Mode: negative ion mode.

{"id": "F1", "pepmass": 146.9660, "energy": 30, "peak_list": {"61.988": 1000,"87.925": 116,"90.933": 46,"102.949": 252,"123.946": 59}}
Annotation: Reads as inorganic or metal-containing ion. This scan alone may not settle the call. RT 12.3 min.

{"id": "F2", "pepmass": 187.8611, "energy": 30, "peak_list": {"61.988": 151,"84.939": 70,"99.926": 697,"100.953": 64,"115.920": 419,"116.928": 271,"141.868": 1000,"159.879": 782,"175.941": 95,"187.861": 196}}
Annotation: Reads as inorganic or metal-containing ion. The spectrum may be mixed. RT 12.3 min.

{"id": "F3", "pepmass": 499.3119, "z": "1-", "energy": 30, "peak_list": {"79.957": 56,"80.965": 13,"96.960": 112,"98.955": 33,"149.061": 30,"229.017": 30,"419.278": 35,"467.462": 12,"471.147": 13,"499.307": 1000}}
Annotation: Ion C27H47O6S-, likely [M-H]- of C27H48O6S; structure open. Class: Steroids and steroid derivatives. This scan alone may not settle the call. RT 12.4 min.
Ranked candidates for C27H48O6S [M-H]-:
  CC(C)CCCC(C)C1CCC2C3CC(O)C4(O)CC(OS(=O)(=O)O)CCC4(C)C3CCC12C (0.17)
  CC(C)C(CCC(C)C1CCC2C3C(O)CC4CC(O)CCC4(C)C3CCC12C)OS(=O)(=O)O (0.10)
  CC(CCC(O)(OS(=O)(=O)O)C(C)C)C1CCC2C3C(O)CC4CCCCC4(C)C3CCC12C (0.05)
  not listed (0.68)
Peak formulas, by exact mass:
  80.965 = HO3S-
  96.960 = HO4S-
  149.061 = C9H9O2-
  229.017 = C9H9O5S-
  499.307 = precursor

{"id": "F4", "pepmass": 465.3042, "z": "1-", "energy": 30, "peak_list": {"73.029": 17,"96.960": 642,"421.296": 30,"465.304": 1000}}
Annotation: [M-H]- of C27H46O4S; probably cholesterol sulfate, CC(C)CCCC(C)C1CCC2C3CC=C4CC(OS(=O)(=O)O)CCC4(C)C3CCC12C or a near isomer. Class: Steroids and steroid derivatives. RT 12.4 min.
Ranked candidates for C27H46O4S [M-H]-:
  cholesterol sulfate, CC(C)CCCC(C)C1CCC2C3CC=C4CC(OS(=O)(=O)O)CCC4(C)C3CCC12C (0.42)
  CC(CCC(C)(C)C)C1CCC2C3CC=C4CC(OS(=O)(=O)O)CCC4(C)C3CCC12C (0.04)
  CC(C)CCCC(C)C1CC2C3CC=C4CC(OS(=O)(=O)O)CCC4(C)C3CCC2(C)C1 (0.03)
  CC(C)CCCC(C)C1CCC2C3CC=C4CCCC(OS(=O)(=O)O)C4(C)C3CCC12C (0.03)
  not listed (0.48)
Peak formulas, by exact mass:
  96.960 = HO4S-
  465.304 = precursor

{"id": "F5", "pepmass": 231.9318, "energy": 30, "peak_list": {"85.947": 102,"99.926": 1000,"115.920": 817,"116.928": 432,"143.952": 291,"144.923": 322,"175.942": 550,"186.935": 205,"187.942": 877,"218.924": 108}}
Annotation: Reads as inorganic or metal-containing ion. RT 12.4 min.

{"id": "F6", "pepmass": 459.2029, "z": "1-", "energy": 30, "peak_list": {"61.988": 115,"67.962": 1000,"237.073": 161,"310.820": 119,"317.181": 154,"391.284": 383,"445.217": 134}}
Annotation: Ion formula probably C25H31O8-. Much of the strong signal is not assigned to this ion. RT 12.5 min.

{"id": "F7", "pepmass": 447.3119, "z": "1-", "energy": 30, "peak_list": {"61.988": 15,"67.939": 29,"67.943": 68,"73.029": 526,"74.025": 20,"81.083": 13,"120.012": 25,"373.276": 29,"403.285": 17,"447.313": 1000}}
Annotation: Ion formula probably C27H43O5-. This ion alone may not settle the call. RT 12.5 min.
Peak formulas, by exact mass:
  73.029 = C3H5O2-
  447.313 = precursor

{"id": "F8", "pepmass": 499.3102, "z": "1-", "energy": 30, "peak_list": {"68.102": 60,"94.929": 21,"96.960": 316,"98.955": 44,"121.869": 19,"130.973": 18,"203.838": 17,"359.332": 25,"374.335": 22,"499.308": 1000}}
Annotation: Ion formula probably C27H47O6S-. RT 12.6 min.
Ranked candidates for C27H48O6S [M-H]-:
  CC(C)CCCC(C)C1CCC2C3CC(O)C4(O)CC(OS(=O)(=O)O)CCC4(C)C3CCC12C (0.42)
  not listed (0.58)
Peak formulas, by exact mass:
  96.960 = HO4S-
  359.332 = C25H43O- (C2H4O5S lost)
  499.308 = precursor

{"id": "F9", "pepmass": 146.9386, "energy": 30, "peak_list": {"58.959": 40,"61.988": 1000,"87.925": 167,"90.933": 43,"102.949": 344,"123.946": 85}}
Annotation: Reads as inorganic or metal-containing ion. The spectrum may be mixed. RT 12.6 min.

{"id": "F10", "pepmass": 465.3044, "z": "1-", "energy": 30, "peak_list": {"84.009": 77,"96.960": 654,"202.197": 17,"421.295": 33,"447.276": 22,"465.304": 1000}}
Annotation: [M-H]- of C27H46O4S; best candidate, uncertain: cholesterol sulfate, CC(C)CCCC(C)C1CCC2C3CC=C4CC(OS(=O)(=O)O)CCC4(C)C3CCC12C. Class: Steroids and steroid derivatives. RT 12.7 min.
Ranked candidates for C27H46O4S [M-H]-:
  cholesterol sulfate, CC(C)CCCC(C)C1CCC2C3CC=C4CC(OS(=O)(=O)O)CCC4(C)C3CCC12C (0.53)
  5a-cholest-7-en-3b-ol sulfate, CC(C)CCCC(C)C1CCC2C3=CCC4CC(OS(=O)(=O)O)CCC4(C)C3CCC21C (0.05)
  not listed (0.42)
Peak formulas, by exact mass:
  96.960 = HO4S-
  465.304 = precursor

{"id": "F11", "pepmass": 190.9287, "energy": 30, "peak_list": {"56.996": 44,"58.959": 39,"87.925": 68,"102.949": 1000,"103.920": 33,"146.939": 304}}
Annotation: Reads as inorganic or metal-containing ion. RT 12.7 min.

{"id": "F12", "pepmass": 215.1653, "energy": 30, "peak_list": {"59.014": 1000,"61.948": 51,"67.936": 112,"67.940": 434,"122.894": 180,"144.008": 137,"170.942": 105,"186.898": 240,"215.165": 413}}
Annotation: Ion formula C12H23O3-; adduct and structure open. This scan alone may not settle the call. RT 12.8 min.

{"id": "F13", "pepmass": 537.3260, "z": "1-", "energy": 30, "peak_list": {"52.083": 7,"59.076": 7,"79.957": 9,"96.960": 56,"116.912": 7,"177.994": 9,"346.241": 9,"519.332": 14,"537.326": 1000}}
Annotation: Ion formula probably C30H49O6S-. RT 12.8 min.
Peak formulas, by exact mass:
  96.960 = HO4S-
  537.326 = precursor

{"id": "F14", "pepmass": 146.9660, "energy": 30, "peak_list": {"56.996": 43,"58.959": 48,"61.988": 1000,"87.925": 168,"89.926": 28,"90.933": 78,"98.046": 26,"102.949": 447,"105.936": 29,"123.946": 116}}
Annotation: Reads as inorganic or metal-containing ion. The spectrum may be mixed. RT 12.8 min.

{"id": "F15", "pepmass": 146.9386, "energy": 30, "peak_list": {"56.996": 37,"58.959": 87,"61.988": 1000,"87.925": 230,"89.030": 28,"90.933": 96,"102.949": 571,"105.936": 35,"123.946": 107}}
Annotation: Reads as inorganic or metal-containing ion. RT 12.9 min.

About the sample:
Acquired on: Thermo Scientific Q Exactive Plus
MassIVE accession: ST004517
